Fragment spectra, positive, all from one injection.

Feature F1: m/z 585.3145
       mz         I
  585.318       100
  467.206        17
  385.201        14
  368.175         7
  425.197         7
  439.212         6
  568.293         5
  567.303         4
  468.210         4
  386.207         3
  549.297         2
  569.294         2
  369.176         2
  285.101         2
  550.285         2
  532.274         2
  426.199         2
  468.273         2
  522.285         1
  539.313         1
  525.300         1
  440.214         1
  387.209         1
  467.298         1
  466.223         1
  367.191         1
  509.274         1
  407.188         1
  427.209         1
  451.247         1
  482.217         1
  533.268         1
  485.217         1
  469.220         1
Formula candidates: C32H45N2O8+ (100% of fragment height). Mass differences fit NH3 to 568.293, H2O to 567.303, H2O + NH3 to 550.285, 2 H2O to 549.297. It comes off at 2.1 min.

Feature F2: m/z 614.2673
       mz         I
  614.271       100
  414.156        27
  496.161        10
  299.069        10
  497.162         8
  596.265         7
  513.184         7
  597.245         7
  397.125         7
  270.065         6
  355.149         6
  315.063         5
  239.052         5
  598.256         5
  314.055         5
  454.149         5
Formula candidates: C29H45NO11P+ (100% of fragment height). Mass differences fit NH3 to 597.245, H2O to 596.265. It comes off at 2.2 min.

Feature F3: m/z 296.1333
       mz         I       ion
  164.095       100 C7H10N5+
  165.098        14
  149.073        10 C8H9N2O+
  162.078         4
[M+H]+ of C12H17N5O4; best candidate, uncertain: N6,N6-Dimethyladenosine, CN(C)c1ncnc2c1ncn2C1OC(CO)C(O)C1O. Class: Purine nucleosides. Estimated probability 0.55. It comes off at 2.8 min.
Candidates for C12H17N5O4 [M+H]+, with the chance of each: N6,N6-Dimethyladenosine, CN(C)c1ncnc2c1ncn2C1OC(CO)C(O)C1O (0.55); something else (0.45)

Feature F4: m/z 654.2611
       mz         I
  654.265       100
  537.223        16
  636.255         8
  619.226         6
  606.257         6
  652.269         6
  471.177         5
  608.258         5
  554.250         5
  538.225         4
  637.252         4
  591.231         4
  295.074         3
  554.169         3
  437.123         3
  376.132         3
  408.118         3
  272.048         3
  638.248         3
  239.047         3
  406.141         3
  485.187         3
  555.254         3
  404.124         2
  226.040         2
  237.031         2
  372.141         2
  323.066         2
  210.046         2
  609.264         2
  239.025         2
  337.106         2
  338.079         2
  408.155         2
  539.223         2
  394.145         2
Mass differences fit H2O to 636.255, H2O + NH3 to 619.226, CH2O2 to 608.258, CH4S to 606.257. It comes off at 3.6 min.

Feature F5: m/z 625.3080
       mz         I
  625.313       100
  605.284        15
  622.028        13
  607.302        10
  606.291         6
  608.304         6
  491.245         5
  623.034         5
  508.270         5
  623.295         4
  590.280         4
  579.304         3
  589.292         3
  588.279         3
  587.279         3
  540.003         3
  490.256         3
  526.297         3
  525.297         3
Mass differences fit H2O to 607.302, H2O + NH3 to 590.280, 2 H2O to 589.292, CH2O2 to 579.304. It comes off at 3.9 min.

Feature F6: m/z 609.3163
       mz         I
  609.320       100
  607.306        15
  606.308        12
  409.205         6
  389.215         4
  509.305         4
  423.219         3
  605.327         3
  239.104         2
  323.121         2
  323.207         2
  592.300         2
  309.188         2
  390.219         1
Ion formula probably C26H46N6NaO9+. A better scan would help confirm this. It comes off at 5.3 min.

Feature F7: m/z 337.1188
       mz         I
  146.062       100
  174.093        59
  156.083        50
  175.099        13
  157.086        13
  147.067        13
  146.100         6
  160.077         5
Formula candidates: C16H21N2O4S+ (100% of fragment height). It comes off at 5.3 min.

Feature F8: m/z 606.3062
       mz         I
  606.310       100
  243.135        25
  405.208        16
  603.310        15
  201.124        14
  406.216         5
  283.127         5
Ion formula probably C27H45N5NaO9+. This ion alone may not settle the call. Estimated probability 0.57. It comes off at 5.6 min.

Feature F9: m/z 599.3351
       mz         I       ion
  201.125       100 C9H17N2O3+
  283.129        45
  181.099        43 C9H13N2O2+
  199.109        29 C9H15N2O3+
  219.135        16
  401.238        15
  316.150        13
  165.104        11 C9H13N2O+
  202.127        11
  183.115         9 C9H15N2O2+
  284.132         8
  153.105         8
  243.135         6
  154.089         6
  200.112         5
  483.244         5 C22H35N4O8+
  200.091         5
  182.087         5
  166.088         4 C9H12NO2+
C27H47N6O9+; most likely C27H46N6O9 as [M+H]+. No structure assigned. Class: Macrolactams. Estimated probability 0.88. It comes off at 5.7 min.
Candidates for C27H46N6O9 [M+H]+, with the chance of each: O=C1CCC(=O)N(O)CCCCCNC(=O)CCC(=O)N(O)CCCCCNC(=O)CCC(=O)N(O)CCCC=CN1 (in silico) (0.15); something else (0.85)

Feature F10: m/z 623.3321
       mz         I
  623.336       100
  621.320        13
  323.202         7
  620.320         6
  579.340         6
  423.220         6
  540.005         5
Ion formula C27H48N6NaO9+; adduct and structure open. A better scan would help confirm this. It comes off at 6.0 min.

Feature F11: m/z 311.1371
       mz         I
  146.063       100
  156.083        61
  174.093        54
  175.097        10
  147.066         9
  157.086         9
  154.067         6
Formula candidates: C10H23N4O5S+ (98% of fragment height). It comes off at 8.5 min.

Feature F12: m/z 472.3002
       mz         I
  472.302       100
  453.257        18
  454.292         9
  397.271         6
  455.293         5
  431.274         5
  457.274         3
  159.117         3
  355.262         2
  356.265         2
Ion formula probably C26H43NNaO5+. It comes off at 10.6 min.

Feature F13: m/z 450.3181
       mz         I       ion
  339.268       100 C24H35O+
  321.258        77 C24H33+
  414.299        72 C26H40NO3+ (2 H2O lost)
  215.180        70 C16H23+
  211.149        49 C16H19+
  340.270        48
  229.159        46 C16H21O+
  161.134        39 C12H17+
  225.164        33 C17H21+
  147.120        29
  415.302        28
  201.165        28 C15H21+
  243.175        25 C17H23O+
  322.260        25
  243.212        24 C18H27+
  149.135        24 C11H17+
  163.150        22 C12H19+
  229.196        22 C17H25+
  213.165        21 C16H21+
  257.190        19 C18H25O+
  177.129        19 C12H17O+
  216.183        18
  227.180        18 C17H23+
  297.221        18
  175.150        18 C13H19+
  239.180        18 C18H23+
  203.145        18 C14H19O+
  159.118        17 C12H15+
  158.083        17 C7H12NO3+ (*C(C)CCC(=O)NCC(=O)O)
  199.149        17 C15H19+
  173.134        16 C13H17+
  252.158        16 C14H22NO3+
  189.129        15 C13H17O+
  185.134        15 C14H17+
  189.165        15 C14H21+
  231.174        14 C16H23O+
[M+H]+ of C26H43NO5, probably Glycoursodeoxycholic acid, CC(CCC(=O)NCC(=O)O)C1CCC2C3C(O)CC4CC(O)CCC4(C)C3CCC12C. Class: Steroids and steroid derivatives. Estimated probability 0.80. It comes off at 10.7 min.
Candidates for C26H43NO5 [M+H]+, with the chance of each: Glycoursodeoxycholic acid, CC(CCC(=O)NCC(=O)O)C1CCC2C3C(O)CC4CC(O)CCC4(C)C3CCC12C (0.80); glycodeoxycholic acid, CC(CCC(=O)NCC(=O)O)C1CCC2C3CCC4CC(O)CCC4(C)C3CC(O)C12C (0.03); something else (0.17)

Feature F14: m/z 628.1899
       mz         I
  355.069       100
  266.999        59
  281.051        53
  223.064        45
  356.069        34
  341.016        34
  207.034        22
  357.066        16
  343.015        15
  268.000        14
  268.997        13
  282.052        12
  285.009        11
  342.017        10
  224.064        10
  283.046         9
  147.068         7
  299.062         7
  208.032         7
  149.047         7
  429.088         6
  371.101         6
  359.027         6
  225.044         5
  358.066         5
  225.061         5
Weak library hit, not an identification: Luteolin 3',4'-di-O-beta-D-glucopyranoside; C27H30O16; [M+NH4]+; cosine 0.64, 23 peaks. It comes off at 12.6 min.

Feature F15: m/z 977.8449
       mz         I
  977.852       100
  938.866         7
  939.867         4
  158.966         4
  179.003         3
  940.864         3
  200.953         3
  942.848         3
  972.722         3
Likely siloxane background ion. A better scan would help confirm this. Estimated probability 0.93. It comes off at 14.2 min.

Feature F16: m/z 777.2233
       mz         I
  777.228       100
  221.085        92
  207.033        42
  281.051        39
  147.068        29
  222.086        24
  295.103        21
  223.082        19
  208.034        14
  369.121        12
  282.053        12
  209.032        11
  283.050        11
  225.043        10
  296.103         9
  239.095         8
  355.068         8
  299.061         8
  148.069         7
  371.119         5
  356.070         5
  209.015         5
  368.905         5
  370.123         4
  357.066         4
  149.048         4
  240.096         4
Likely siloxane background ion. Estimated probability 0.95. It comes off at 14.3 min.

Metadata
Source: Streptomyces
Mass spectrometer: Bruker maXis ESI Quadrupole TOF
Sample metadata: extract: methanol, solid phase extraction; medium: YPM agar; material: agar culture extract
